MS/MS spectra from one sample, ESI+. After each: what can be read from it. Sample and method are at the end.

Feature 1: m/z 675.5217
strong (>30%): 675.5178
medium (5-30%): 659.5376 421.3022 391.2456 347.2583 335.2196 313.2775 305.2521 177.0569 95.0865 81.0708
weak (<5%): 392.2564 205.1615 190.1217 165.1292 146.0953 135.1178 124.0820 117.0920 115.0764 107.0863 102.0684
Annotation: Fragments with one fitting formula: 107.0863 C8H11+. Retention 403 s.

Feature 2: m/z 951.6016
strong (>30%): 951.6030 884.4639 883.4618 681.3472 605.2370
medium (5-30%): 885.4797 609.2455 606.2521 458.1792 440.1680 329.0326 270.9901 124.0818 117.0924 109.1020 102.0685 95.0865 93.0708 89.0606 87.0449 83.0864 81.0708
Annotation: Fragments with one fitting formula: 109.1020 C8H13+, 87.0449 C4H7O2+, 83.0864 C6H11+. Retention 403 s.

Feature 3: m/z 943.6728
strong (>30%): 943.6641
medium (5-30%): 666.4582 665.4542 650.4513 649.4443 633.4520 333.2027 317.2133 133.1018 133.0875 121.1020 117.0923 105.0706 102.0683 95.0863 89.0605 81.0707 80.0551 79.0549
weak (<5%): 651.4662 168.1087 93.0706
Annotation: Fragments with one fitting formula: 133.1018 C10H13+, 105.0706 C8H9+, 95.0863 C7H11+, 93.0706 C7H9+, 89.0605 C4H9O2+, 81.0707 C6H9+, 79.0549 C6H7+. Commonly read as 89.0605 (polyethylene glycol unit), though other structures fit. Retention 404 s.

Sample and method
Species: Zea mays with Bacillus subtilis
MS platform: Q-Exactive
Preparation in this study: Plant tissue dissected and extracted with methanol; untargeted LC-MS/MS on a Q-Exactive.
Treatment: Bacillus subtilis inoculation
Extract: methanol
Material: corn plant tissue
Data set: Corn-Bacillus Interaction V
Accession: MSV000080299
